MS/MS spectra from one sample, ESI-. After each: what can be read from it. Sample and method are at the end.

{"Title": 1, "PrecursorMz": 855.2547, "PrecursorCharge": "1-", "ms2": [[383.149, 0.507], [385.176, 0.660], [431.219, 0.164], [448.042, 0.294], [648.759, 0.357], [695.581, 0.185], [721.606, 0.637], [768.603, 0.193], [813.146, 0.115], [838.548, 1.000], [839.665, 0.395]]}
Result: Tentative composition C38H47O22-. A better scan would help confirm this. Some main peaks are unassigned, so the spectrum may be mixed. Retention time: 2927 s. CE 35.

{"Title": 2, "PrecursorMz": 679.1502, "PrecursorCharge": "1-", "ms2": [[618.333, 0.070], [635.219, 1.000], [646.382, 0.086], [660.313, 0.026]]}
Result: Composition C30H31O18-; not identified further. A better scan would help confirm this. Some main peaks are unassigned, so the spectrum may be mixed. Retention time: 2935 s. CE 35.

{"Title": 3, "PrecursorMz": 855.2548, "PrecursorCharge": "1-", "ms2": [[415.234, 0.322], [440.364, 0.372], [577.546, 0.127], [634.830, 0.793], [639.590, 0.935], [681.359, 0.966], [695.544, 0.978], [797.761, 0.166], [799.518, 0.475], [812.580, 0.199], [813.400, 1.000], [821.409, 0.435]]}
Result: Tentative composition C38H47O22-. A better scan would help confirm this. Some main peaks are unassigned, so the spectrum may be mixed. Retention time: 2924 s. CE 35.

{"Title": 4, "PrecursorMz": 855.2550, "PrecursorCharge": "1-", "ms2": [[383.115, 1.000, "C21H19O7-"], [425.677, 0.025], [767.286, 0.079], [810.461, 0.047]]}
Result: Tentative composition C38H47O22-. A better scan would help confirm this. Retention time: 2922 s. CE 35.

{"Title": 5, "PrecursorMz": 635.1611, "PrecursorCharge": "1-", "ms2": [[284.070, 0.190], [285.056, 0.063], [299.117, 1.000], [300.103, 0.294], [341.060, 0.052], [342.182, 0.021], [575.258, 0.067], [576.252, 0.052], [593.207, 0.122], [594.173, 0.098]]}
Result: Tentative composition C29H31O16-. A better scan would help confirm this. Some main peaks are unassigned, so the spectrum may be mixed. Retention time: 2921 s. CE 35.

{"Title": 6, "PrecursorMz": 679.1501, "PrecursorCharge": "1-", "ms2": [[587.349, 0.044], [618.335, 0.027], [619.359, 0.267], [620.335, 0.038], [629.609, 0.031], [636.133, 1.000, "C28H28O17-•"], [646.542, 0.042], [647.351, 0.384], [648.458, 0.082], [661.287, 0.093], [662.454, 0.022]]}
Result: Composition C30H31O18-; not identified further. A better scan would help confirm this. Retention time: 2939 s. CE 35.

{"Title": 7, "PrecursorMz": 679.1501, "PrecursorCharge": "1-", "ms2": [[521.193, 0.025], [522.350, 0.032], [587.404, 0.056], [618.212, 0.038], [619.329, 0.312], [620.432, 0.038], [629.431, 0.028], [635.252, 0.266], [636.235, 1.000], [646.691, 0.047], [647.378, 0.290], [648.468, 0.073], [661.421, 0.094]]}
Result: Composition C30H31O18-; not identified further. A better scan would help confirm this. Some main peaks are unassigned, so the spectrum may be mixed. Retention time: 2937 s. CE 35.

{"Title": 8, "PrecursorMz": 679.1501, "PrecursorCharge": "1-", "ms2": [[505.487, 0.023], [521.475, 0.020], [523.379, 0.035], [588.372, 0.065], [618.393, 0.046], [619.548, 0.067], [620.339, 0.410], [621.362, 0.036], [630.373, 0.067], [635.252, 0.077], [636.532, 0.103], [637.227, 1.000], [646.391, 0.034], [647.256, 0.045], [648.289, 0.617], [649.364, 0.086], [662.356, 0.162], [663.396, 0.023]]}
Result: Composition C30H31O18-; not identified further. A better scan would help confirm this. Some main peaks are unassigned, so the spectrum may be mixed. Retention time: 2947 s. CE 35.

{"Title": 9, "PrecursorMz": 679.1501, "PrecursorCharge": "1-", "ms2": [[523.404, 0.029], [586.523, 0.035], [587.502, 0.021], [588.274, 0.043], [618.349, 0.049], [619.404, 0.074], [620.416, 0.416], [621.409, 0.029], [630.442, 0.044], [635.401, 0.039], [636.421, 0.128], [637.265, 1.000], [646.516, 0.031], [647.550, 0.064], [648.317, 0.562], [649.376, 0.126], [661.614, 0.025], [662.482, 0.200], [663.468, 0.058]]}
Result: Composition C30H31O18-; not identified further. A better scan would help confirm this. Some main peaks are unassigned, so the spectrum may be mixed. Retention time: 2944 s. CE 35.

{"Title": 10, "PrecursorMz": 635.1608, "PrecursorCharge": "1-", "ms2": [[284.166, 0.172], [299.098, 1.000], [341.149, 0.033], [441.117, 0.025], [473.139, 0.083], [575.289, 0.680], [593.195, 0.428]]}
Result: Composition C29H31O16-; not identified further. A better scan would help confirm this. Some main peaks are unassigned, so the spectrum may be mixed. Retention time: 2944 s. CE 35.

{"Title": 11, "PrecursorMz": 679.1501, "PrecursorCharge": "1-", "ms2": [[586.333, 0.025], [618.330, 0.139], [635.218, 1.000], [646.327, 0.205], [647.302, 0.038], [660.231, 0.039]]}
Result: Composition C30H31O18-; not identified further. A better scan would help confirm this. Some main peaks are unassigned, so the spectrum may be mixed. Retention time: 2937 s. CE 35.

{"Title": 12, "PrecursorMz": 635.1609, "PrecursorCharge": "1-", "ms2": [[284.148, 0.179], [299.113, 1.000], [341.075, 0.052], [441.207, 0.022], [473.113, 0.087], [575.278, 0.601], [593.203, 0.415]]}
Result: Composition C29H31O16-; not identified further. A better scan would help confirm this. Retention time: 2943 s. CE 35.

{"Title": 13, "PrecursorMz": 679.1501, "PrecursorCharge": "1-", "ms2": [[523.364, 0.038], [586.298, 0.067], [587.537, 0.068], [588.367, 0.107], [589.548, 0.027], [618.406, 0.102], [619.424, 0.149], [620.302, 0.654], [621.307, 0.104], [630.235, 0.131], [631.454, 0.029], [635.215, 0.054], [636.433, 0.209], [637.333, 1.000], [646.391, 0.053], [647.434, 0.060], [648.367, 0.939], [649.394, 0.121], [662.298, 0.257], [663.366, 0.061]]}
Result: Composition C30H31O18-; not identified further. A better scan would help confirm this. Some main peaks are unassigned, so the spectrum may be mixed. Retention time: 2945 s. CE 35.

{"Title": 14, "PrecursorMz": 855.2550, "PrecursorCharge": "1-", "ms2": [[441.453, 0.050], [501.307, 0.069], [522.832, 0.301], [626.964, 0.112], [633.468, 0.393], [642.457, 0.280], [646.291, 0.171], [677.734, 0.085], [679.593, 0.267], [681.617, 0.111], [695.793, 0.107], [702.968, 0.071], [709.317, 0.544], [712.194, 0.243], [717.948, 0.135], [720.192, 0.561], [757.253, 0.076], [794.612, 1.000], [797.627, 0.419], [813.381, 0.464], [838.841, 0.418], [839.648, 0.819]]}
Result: Tentative composition C38H47O22-. A better scan would help confirm this. Some main peaks are unassigned, so the spectrum may be mixed. Retention time: 2923 s. CE 35.

{"Title": 15, "PrecursorMz": 855.2553, "PrecursorCharge": "1-", "ms2": [[383.164, 1.000, "C26H23O3-"], [384.237, 0.057], [424.917, 0.026], [471.122, 0.027], [767.293, 0.068], [810.703, 0.037], [811.516, 0.040], [812.470, 0.022], [837.378, 0.032]]}
Result: Tentative composition C38H47O22-. A better scan would help confirm this. Retention time: 2920 s. CE 35.

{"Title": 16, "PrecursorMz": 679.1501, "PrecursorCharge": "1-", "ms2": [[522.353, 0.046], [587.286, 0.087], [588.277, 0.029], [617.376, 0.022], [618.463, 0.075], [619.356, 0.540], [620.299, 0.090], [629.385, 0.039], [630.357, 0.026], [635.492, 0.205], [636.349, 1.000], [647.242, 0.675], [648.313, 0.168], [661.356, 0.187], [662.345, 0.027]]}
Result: Composition C30H31O18-; not identified further. A better scan would help confirm this. Some main peaks are unassigned, so the spectrum may be mixed. Retention time: 2941 s. CE 35.

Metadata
Listed for the study as a whole: Petroselinum crispum, blank sample
Acquired on: LTQ-FT (Thermo Fisher Scientific)
Sample metadata: treatment: cultivation shelf grown; cultivar: Paramount; tissue: shoot
Study: LC-MS analysis of parsley
